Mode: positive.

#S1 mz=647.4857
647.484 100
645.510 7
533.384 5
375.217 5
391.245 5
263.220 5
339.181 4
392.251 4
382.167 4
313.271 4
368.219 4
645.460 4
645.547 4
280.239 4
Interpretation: Tentative composition C37H68NaO7+. Another ion of the same compound would help confirm this. RT = 9.8 min

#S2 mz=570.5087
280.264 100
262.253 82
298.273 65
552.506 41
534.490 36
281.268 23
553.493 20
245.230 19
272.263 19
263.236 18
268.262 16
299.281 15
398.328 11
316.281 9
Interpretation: The ion is C34H68NO5+. A better scan would help confirm this. Estimated probability 0.93. RT = 9.9 min.
Peak formulas, by exact mass: 398.328 = C23H44NO4+; 298.273 = C18H36NO2+; 280.264 = C18H34NO+; 263.236 = C18H31O+; 262.253 = C18H32N+

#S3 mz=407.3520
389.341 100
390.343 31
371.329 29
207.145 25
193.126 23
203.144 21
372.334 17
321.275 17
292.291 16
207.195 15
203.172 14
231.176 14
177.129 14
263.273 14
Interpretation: The ion is C26H47O3+. Some main peaks are unassigned, so the spectrum may be mixed. RT = 9.9 min

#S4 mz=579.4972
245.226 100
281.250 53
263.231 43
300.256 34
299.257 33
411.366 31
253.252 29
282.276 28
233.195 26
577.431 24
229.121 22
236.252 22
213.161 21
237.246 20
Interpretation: Tentative composition C36H67O5+. Some main peaks are unassigned, so the spectrum may be mixed. RT = 9.9 min

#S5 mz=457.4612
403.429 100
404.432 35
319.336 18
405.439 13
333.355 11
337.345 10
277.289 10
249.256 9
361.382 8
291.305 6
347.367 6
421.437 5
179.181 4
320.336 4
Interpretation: Tentative composition C29H61O3+. Estimated probability 0.56. RT = 9.9 min.
Peak formulas, by exact mass: 403.429 = C29H55+ (loss of 3 H2O); 361.382 = C26H49+ (loss of C3H12O3)

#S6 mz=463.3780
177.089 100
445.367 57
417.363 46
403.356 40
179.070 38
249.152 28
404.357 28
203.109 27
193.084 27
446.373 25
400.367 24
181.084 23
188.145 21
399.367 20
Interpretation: Tentative composition C29H51O4+. Some main peaks are unassigned, so the spectrum may be mixed. RT = 9.9 min

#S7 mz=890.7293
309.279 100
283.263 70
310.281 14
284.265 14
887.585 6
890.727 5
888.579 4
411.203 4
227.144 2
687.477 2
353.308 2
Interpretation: Tentative composition C50H100NO11+. Estimated probability 0.71. RT = 10.0 min.
Peak formulas, by exact mass: 890.727 = C50H100NO11+ precursor; 309.279 = C20H37O2+; 283.263 = C18H35O2+
Ranked candidates for C50H96O11 [M+NH4]+: 0.20 CCCCCCCCC=CCCCCCCCC(=O)OCCOCCOCCOCCOCCOCCOCCOCCOC(=O)CCCCCCCCCCCCCCC (in silico); 0.80 something else

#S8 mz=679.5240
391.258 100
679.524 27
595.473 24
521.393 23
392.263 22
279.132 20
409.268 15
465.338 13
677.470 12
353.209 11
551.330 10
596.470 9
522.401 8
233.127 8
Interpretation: Candidate ion formulas, none certain: C39H71N2O7+ (score 0.14, explains 64%). RT = 10.0 min

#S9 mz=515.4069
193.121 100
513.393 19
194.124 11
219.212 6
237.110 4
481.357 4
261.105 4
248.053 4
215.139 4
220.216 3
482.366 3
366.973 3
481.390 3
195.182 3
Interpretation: Tentative composition C31H56NaO4+. Another ion of the same compound would help confirm this. Estimated probability 0.59. RT = 10.0 min.
Peak formulas, by exact mass: 237.110 = C11H18NaO4+; 219.212 = C16H27+; 193.121 = C10H18NaO2+

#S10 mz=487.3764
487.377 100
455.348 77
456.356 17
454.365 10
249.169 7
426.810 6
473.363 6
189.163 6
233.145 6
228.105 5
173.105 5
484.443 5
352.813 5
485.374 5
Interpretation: Tentative composition C31H51O4+. A better scan would help confirm this. RT = 10.0 min

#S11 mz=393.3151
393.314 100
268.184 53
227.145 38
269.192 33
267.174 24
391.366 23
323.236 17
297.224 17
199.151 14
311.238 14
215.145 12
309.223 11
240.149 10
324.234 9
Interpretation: Tentative composition C28H41O+. A better scan would help confirm this. RT = 10.0 min

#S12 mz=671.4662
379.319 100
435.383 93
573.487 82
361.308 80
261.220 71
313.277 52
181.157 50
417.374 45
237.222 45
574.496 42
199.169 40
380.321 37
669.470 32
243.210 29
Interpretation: Tentative composition C37H68O8P+. A better scan would help confirm this. Estimated probability 0.86. RT = 10.1 min.
Peak formulas, by exact mass: 574.496 = C37H66O4+•; 573.487 = C37H65O4+ (loss of H3PO4); 435.383 = C28H51O3+; 417.374 = C28H49O2+; 379.319 = C24H43O3+; 261.220 = C18H29O+; 243.210 = C18H27+; 237.222 = C16H29O+; 199.169 = C12H23O2+

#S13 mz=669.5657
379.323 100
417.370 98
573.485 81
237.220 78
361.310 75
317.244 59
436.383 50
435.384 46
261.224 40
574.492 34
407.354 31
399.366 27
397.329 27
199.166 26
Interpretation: Tentative composition C40H77O7+. A better scan would help confirm this. RT = 10.1 min

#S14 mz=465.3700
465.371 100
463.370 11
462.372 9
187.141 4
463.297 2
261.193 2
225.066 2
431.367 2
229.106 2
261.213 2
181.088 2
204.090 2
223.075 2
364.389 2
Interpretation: Tentative composition C32H49O2+. A better scan would help confirm this. RT = 10.2 min

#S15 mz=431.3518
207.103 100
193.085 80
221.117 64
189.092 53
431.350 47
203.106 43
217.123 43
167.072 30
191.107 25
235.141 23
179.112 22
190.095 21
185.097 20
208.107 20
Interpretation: The ion is C28H47O3+. A better scan would help confirm this. RT = 10.2 min

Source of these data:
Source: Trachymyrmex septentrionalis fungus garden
Instrument: maXis
Study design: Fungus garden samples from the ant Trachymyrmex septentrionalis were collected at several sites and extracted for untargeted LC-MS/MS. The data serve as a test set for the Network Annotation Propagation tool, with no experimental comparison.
Extract: dichloromethane/methanol
Method: C18 reversed phase, ESI, maXis Q-TOF
Material: fungus garden
Title: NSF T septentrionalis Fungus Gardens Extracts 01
